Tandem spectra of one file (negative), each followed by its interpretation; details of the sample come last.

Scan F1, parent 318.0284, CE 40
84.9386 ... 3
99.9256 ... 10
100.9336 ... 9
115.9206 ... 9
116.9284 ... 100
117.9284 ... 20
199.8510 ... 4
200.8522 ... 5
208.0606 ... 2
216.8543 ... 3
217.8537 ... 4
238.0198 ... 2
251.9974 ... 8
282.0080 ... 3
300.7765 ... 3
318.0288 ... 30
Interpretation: Likely inorganic or metal-containing ion. RT 3.4 min.

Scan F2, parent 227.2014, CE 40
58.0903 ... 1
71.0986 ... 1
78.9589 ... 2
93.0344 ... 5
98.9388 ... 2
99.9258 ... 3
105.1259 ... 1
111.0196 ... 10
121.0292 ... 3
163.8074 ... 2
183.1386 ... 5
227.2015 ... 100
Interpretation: Ion C14H27O2-, likely [M-H]- of C14H28O2; structure open. RT 3.4 min.

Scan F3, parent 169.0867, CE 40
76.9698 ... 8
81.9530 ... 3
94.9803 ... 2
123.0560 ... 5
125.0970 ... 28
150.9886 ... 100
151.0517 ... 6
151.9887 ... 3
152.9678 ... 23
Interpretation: The ion is C9H13O3-. This scan alone may not settle the call. Much of the strong signal is not assigned to this ion. The spectrum may be mixed. RT 3.4 min.

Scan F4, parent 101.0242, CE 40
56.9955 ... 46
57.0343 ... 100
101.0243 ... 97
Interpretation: The ion is C4H5O3-. This scan alone may not settle the call. The spectrum may be mixed. RT 3.4 min.
Fragment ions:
  m/z 57.0343 C3H5O- (CO2 lost)
  m/z 101.0243 precursor

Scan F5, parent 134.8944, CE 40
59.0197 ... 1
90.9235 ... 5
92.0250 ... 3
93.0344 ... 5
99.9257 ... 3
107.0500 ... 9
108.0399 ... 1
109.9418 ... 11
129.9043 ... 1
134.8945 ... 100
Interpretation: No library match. No confident formula. RT 3.4 min.

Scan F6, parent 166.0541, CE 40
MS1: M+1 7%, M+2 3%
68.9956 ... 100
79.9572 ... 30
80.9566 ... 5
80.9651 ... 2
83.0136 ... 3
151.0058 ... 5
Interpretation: Tentative composition C5H12NO3S-. This scan alone may not settle the call. Much of the strong signal is not assigned to this ion. RT 3.4 min.

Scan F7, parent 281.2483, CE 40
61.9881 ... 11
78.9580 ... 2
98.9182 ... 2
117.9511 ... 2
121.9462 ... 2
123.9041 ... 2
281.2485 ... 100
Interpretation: Tentative composition C18H33O2-. RT 3.4 min.

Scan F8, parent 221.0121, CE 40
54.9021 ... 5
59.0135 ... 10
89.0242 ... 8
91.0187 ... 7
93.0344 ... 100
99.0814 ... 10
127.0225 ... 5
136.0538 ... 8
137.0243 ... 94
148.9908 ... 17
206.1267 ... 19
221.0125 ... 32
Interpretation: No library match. Tentative formulas, best first: C7H9O6S- (73% of fragment height). Top candidate: [M-H]- of C7H10O6S. Under C7H9O6S-: main product ions: 148.9908 C4H5O4S-, 137.0243 C7H5O3-, 93.0344 C6H5O-, 89.0242 C3H5O3-, 59.0135 C2H3O2-. RT 3.4 min.

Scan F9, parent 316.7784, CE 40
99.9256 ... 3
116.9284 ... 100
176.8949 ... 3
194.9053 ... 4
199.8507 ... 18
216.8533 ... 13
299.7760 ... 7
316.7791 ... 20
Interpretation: Likely inorganic or metal-containing ion. RT 3.4 min.

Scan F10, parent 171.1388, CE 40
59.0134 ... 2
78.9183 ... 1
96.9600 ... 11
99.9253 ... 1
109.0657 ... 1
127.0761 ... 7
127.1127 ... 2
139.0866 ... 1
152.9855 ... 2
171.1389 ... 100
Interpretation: Ion C10H19O2-, likely [M-H]- of C10H20O2; structure open. RT 3.4 min.

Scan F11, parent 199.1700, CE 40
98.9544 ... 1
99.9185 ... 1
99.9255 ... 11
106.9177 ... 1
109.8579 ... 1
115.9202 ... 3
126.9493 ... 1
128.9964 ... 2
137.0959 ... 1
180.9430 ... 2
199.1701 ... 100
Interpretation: The ion is C12H23O2-. RT 3.4 min.

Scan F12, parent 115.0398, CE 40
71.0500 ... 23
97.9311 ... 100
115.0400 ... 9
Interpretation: Ion C5H7O3-, likely [M-H]- of C5H8O3; structure open. The spectrum may be mixed. RT 3.4 min.

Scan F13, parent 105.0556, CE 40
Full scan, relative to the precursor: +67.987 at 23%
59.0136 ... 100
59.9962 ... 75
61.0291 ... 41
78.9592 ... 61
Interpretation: Tentatively Diethylene glycol, OCCOCCO or a related isomer (C4H10O3, [M-H]-). Likely class: Organooxygen compounds. RT 3.4 min.
Fragment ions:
  m/z 59.0136 C2H3O2- (C2H6O lost)
  m/z 61.0291 C2H5O2- (C2H4O lost)
Ranked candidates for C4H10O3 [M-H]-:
  0.50 Diethylene glycol, OCCOCCO
  0.50 not listed

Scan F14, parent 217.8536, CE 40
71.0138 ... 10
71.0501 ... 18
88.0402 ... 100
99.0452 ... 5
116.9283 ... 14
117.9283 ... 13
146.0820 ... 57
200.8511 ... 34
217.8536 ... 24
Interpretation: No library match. No confident formula. The spectrum may be mixed. RT 3.5 min.

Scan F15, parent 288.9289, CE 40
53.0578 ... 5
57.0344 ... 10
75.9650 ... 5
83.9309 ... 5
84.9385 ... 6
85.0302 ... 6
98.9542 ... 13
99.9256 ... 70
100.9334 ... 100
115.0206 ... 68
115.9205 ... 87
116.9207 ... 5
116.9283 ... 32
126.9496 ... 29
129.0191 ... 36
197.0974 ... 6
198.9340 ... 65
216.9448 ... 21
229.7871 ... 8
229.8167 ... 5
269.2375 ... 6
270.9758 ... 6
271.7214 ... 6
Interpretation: Likely inorganic or metal-containing ion. RT 3.5 min.

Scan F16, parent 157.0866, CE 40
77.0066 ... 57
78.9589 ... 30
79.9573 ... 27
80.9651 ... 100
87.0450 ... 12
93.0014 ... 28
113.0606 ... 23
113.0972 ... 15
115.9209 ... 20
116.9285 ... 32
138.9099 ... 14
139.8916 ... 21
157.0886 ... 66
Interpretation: The ion is C8H13O3-. This scan alone may not settle the call. The spectrum may be mixed. RT 3.5 min.

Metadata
Acquired on: Thermo Q Exactive HF-X Orbitrap
Method: data-dependent MS/MS, negative mode
Run type: pooled QC
Sample: material: Brain; chromatography: HILIC; SeQuant ZIC- pHILIC (150 x 2.1mm,5um)
Data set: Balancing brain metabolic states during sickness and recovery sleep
